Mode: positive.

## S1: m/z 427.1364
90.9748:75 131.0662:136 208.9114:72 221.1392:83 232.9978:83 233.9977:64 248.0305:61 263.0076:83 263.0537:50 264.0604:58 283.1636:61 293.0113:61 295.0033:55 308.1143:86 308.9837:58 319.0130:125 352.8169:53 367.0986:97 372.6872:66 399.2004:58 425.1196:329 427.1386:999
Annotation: Tentative composition C21H24NaO8+. This scan alone may not settle the call. Elutes at 308 s.

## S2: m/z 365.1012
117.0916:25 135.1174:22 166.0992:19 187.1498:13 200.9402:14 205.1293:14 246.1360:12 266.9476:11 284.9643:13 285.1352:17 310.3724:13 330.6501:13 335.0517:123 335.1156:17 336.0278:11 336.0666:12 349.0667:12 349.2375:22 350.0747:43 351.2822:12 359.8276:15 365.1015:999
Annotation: Tentative composition C19H18NaO6+. Elutes at 317 s.

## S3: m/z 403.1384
93.0658:65 95.0816:86 173.1294:46 183.0275:60[C8H7O5+] 211.0225:99[C9H7O6+] 256.1812:72 258.0582:79 269.1746:77 277.1398:55 315.0320:72 341.1086:53 343.0565:92 350.2350:49 353.9321:49 355.0852:74 357.1237:55 373.0597:67 373.0926:710[C19H17O8+ loss of C2H6] 374.0936:129 388.1124:148 390.8297:58 403.1391:999[C21H23O8+ precursor]
Annotation: Tentatively Nobiletin, COc1ccc(-c2cc(=O)c3c(OC)c(OC)c(OC)c(OC)c3o2)cc1OC or a related isomer (C21H22O8, [M+H]+). Class: Flavonoids. Elutes at 324 s.
Structure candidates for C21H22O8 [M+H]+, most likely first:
- Nobiletin, COc1ccc(-c2cc(=O)c3c(OC)c(OC)c(OC)c(OC)c3o2)cc1OC, p=10%
- COc1ccc(OC)c(-c2cc(=O)c3c(OC)c(OC)c(OC)c(OC)c3o2)c1, p=9%
- something else, p=81%

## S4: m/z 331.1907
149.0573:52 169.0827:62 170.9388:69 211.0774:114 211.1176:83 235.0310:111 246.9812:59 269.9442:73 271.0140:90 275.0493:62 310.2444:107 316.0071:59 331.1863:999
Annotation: Tentative composition C18H28NaO4+. This ion alone may not settle the call. Elutes at 325 s.

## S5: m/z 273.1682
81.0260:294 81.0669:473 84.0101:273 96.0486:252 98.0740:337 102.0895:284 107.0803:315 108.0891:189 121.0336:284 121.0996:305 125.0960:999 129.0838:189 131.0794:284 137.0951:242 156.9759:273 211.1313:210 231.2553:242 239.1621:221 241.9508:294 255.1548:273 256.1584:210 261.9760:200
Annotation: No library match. No formula scored well. Small ions: 107.0803 C3H11N2O2+. Elutes at 327 s.

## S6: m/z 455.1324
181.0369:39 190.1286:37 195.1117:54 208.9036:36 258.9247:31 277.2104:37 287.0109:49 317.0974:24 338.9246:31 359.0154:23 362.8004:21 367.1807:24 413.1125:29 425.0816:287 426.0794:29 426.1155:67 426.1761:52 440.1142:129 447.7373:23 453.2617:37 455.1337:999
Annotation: Tentative composition C22H24NaO9+. This scan alone may not settle the call. Elutes at 332 s.

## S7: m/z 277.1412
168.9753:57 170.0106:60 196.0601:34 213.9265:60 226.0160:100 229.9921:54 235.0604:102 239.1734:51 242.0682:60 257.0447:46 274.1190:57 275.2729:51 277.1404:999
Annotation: Tentative composition C14H22NaO4+. This ion alone may not settle the call. Elutes at 335 s.

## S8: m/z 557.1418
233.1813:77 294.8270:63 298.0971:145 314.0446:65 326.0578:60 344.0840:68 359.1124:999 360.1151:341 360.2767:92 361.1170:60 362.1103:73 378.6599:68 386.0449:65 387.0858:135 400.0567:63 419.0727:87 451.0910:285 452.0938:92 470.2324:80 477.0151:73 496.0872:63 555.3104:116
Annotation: Tentative composition C26H30KO11+. This scan alone may not settle the call. Elutes at 338 s.

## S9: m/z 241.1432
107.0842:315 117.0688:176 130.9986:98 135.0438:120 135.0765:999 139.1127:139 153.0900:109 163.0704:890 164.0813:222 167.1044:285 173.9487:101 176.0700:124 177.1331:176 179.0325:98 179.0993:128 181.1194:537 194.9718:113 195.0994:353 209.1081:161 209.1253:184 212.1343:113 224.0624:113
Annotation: Tentative composition C13H21O4+. Much of the strong signal is not assigned to this ion. Elutes at 341 s.

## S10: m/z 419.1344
165.0516:19 192.1152:19 274.0378:23 301.0671:19[C16H13O6+] 303.0454:26 325.1454:20 328.0580:35 331.0393:42 343.0818:24[C18H15O7+ loss of C3H8O2] 345.0655:27 346.0645:35 347.0748:20[C17H15O8+ loss of C4H8O] 359.0442:33 361.0926:100[C18H17O8+ loss of C3H6O] 362.0984:26 371.0778:51[C19H15O8+ loss of C2H8O] 374.0560:19 386.1141:32 389.0870:442[C19H17O9+ loss of C2H6] 390.0901:75 404.1119:94 419.1344:999[C21H23O9+ precursor]
Annotation: Tentatively 7-Hydroxy-3,3',4',5,6,8-hexamethoxyflavone, COc1ccc(-c2oc3c(OC)c(O)c(OC)c(OC)c3c(=O)c2OC)cc1OC or a related isomer (C21H22O9, [M+H]+). Class: Flavonoids. Elutes at 342 s.
Structure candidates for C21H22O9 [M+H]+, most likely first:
- COc1ccc(-c2oc3c(OC)c(OC)c(OC)c(O)c3c(=O)c2OC)cc1OC, p=30%
- Natsudaidain, COc1ccc(-c2oc3c(OC)c(OC)c(OC)c(OC)c3c(=O)c2O)cc1OC, p=7%
- 7-Hydroxy-3,3',4',5,6,8-hexamethoxyflavone, COc1ccc(-c2oc3c(OC)c(O)c(OC)c(OC)c3c(=O)c2OC)cc1OC, p=5%
- Gardenin A, COc1cc(-c2cc(=O)c3c(O)c(OC)c(OC)c(OC)c3o2)cc(OC)c1OC, p=3%
- something else, p=55%

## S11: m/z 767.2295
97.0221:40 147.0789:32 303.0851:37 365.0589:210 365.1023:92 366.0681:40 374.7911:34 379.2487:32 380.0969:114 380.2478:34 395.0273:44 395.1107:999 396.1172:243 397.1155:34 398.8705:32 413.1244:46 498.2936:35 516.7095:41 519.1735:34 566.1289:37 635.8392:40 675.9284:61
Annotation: Ion formula C40H40NaO14+; adduct and structure open. This scan alone may not settle the call. Elutes at 344 s.

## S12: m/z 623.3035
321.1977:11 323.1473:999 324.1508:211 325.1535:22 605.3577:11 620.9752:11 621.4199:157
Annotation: Tentative composition C30H48NaO12+. Elutes at 348 s.

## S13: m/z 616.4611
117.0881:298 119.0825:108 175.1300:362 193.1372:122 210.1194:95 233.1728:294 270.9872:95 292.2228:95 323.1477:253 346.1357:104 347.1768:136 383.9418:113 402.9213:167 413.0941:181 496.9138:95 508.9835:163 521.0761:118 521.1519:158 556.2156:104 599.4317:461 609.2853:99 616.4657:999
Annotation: Tentative composition C30H66NO11+. This scan alone may not settle the call. Elutes at 349 s.

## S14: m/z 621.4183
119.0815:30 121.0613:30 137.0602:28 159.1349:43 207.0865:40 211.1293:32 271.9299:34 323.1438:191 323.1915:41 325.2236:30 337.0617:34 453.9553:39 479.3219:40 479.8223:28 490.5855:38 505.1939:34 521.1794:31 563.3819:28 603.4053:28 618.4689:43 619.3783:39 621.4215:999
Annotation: Ion formula C30H62NaO11+; adduct and structure open. This ion alone may not settle the call. Elutes at 350 s.

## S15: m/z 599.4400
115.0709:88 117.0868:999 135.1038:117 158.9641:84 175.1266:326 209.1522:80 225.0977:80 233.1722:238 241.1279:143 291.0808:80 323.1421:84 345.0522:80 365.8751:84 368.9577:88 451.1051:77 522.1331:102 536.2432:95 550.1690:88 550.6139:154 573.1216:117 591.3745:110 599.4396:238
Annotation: Ion formula C30H63O11+; adduct and structure open. This scan alone may not settle the call. Much of the strong signal is not assigned to this ion. Elutes at 351 s.

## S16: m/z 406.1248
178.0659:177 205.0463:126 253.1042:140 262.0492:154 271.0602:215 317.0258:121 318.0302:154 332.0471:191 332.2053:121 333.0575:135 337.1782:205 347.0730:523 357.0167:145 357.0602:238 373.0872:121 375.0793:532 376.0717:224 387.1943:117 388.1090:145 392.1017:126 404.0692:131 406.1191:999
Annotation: Tentative composition C20H21O9+. What was isolated is the M+1 isotope of that ion. Elutes at 359 s.

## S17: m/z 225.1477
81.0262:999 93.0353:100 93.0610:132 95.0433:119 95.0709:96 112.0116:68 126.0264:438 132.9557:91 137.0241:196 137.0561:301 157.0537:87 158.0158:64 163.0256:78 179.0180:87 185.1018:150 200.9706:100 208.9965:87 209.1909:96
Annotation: Tentative composition C11H22NaO3+. This ion alone may not settle the call. Much of the strong signal is not assigned to this ion. Elutes at 370 s.

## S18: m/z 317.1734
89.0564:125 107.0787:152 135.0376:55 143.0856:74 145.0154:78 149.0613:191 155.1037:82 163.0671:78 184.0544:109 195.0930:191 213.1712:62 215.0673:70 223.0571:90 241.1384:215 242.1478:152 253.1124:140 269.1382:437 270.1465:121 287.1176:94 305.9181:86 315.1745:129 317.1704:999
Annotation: Tentative composition C17H26NaO4+. This scan alone may not settle the call. Elutes at 378 s.

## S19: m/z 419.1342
166.9986:21 186.9815:19 187.0332:19 233.0369:18 256.0947:19 269.0406:20 273.0400:18[C14H9O6+] 288.9556:24 301.0386:20 304.1068:28 319.0815:19[C16H15O7+] 328.0673:31 343.0880:32 346.0656:70 360.0854:19 361.0746:32 371.2017:27 374.0939:27 389.0855:180[C19H17O9+ loss of C2H6] 390.0923:127 404.1153:30 419.1349:999[C21H23O9+ precursor]
Annotation: Tentative composition C21H23O9+. Elutes at 380 s.
Structure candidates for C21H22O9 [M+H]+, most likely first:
- Natsudaidain, COc1ccc(-c2oc3c(OC)c(OC)c(OC)c(OC)c3c(=O)c2O)cc1OC, p=8%
- 8-Hydroxy-3,5,7,3',4',5'-hexamethoxyflavone, COc1cc(-c2oc3c(O)c(OC)cc(OC)c3c(=O)c2OC)cc(OC)c1OC, p=6%
- something else, p=86%

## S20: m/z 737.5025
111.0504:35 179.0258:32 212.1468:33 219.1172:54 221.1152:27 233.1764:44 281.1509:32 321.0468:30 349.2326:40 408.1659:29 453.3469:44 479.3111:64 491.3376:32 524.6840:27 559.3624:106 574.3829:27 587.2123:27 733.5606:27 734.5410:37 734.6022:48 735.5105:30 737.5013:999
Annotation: Tentative composition C36H74NaO13+. This ion alone may not settle the call. Elutes at 409 s.

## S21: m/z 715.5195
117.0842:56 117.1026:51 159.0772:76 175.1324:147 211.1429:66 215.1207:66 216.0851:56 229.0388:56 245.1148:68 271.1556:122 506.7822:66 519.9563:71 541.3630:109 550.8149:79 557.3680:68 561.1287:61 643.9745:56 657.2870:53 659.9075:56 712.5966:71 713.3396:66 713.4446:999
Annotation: Tentative composition C36H75O13+. This scan alone may not settle the call. Elutes at 409 s.

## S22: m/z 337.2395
81.0642:179 85.0590:91 95.0458:182 95.0806:85 109.0621:185 111.0741:109 113.0569:705 114.0582:70 121.0610:79 135.0790:139[C9H11O+] 149.0937:91 163.1067:76 185.1301:103[C14H17+] 195.1400:73 217.1565:112[C15H21O+] 245.1873:103[C17H25O+ loss of C3H8O3] 255.1690:91 273.1874:318 291.1942:999[C18H27O3+ loss of C2H6O] 292.2037:251 319.2280:263[C20H31O3+ loss of H2O] 337.2416:109
Annotation: Ion C20H33O4+, likely [M+H]+ of C20H32O4; structure open. This scan alone may not settle the call. Elutes at 431 s.

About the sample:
Organism or sample type: Citrus sinensis
Acquired on: maXis 4G
Sample: material: leaf; extract: ethanol (100%)
Title: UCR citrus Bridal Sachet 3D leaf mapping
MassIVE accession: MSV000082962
